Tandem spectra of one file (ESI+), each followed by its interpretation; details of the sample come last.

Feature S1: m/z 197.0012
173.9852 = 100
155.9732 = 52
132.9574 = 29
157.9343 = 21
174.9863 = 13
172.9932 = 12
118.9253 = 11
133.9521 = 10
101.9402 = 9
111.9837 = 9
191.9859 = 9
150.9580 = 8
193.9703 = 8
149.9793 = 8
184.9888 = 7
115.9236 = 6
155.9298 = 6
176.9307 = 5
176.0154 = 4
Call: Likely inorganic or metal-containing ion. This scan alone may not settle the call. Estimated probability 0.78. Eluted at 6.8 min.

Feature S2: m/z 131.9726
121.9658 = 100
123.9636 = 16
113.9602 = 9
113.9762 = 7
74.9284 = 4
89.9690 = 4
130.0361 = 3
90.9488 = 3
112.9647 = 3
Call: Likely inorganic or metal-containing ion. Estimated probability 0.80. Eluted at 7.1 min.

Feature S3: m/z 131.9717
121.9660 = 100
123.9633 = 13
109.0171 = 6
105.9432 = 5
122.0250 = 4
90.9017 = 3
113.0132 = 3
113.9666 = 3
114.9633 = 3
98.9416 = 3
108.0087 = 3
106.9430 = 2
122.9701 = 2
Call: Likely inorganic or metal-containing ion. Estimated probability 0.80. Eluted at 7.7 min.

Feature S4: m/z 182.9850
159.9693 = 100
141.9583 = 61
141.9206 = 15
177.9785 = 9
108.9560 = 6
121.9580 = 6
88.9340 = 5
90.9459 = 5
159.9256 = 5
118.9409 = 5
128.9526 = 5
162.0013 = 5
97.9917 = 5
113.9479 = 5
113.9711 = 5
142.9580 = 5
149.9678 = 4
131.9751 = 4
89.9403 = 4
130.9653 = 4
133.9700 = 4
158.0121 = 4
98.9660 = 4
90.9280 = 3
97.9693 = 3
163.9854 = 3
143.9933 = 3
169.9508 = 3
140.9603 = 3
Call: Likely inorganic or metal-containing ion. Estimated probability 0.80. Eluted at 7.7 min.

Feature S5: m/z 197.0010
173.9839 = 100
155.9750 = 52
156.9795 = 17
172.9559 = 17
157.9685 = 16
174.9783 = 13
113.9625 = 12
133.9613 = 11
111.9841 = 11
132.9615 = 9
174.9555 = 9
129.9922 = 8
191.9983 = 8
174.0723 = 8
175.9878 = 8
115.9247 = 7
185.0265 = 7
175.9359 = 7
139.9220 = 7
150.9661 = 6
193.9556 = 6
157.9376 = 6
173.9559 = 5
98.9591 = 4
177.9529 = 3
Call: Likely inorganic or metal-containing ion. Estimated probability 0.80. Eluted at 8.1 min.

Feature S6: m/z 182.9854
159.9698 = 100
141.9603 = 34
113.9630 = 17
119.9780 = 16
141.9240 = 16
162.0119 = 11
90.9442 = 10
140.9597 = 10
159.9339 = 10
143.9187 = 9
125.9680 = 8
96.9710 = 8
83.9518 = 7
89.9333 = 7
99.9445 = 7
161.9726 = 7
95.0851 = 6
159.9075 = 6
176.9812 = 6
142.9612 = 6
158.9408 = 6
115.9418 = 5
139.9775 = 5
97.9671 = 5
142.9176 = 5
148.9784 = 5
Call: Likely inorganic or metal-containing ion. This scan alone may not settle the call. Estimated probability 0.78. Eluted at 8.3 min.

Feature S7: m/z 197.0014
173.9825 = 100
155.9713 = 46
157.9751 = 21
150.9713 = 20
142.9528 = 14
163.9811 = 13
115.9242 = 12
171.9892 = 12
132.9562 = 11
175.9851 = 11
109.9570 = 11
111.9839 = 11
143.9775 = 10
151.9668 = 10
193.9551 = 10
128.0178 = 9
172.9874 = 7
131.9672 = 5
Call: Likely inorganic or metal-containing ion. Estimated probability 0.80. Eluted at 8.4 min.

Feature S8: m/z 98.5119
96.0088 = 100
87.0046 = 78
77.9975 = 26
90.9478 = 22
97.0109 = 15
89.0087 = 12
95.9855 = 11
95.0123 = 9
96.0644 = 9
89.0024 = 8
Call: No confident formula. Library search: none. Eluted at 9.0 min.

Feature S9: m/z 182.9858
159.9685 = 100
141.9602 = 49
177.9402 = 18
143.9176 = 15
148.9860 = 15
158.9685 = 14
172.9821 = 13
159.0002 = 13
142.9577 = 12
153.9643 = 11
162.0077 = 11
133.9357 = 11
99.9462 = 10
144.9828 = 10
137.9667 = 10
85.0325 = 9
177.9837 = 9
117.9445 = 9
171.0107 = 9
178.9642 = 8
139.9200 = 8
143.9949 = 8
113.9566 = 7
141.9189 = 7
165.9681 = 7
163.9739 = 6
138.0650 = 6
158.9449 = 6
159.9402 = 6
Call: Likely inorganic or metal-containing ion. This scan alone may not settle the call. Estimated probability 0.78. Eluted at 9.4 min.

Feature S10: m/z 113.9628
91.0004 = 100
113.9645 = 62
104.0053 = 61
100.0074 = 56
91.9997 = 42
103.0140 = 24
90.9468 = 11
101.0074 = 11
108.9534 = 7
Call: Likely inorganic or metal-containing ion. This scan alone may not settle the call. Estimated probability 0.53. Eluted at 9.9 min.

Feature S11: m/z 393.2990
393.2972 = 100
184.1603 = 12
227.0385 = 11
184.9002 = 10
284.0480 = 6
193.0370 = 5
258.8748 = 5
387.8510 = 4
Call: Composition C22H42NaO4+; not identified further. This ion alone may not settle the call. Eluted at 11.5 min.

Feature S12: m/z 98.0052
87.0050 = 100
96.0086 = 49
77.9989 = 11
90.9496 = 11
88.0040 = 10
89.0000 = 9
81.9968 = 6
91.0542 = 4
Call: Neutral losses: HF to 77.9989. No confident formula. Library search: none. Eluted at 15.0 min.

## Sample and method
Source: Citrus sinensis
Acquired on: maXis 4G
Preparation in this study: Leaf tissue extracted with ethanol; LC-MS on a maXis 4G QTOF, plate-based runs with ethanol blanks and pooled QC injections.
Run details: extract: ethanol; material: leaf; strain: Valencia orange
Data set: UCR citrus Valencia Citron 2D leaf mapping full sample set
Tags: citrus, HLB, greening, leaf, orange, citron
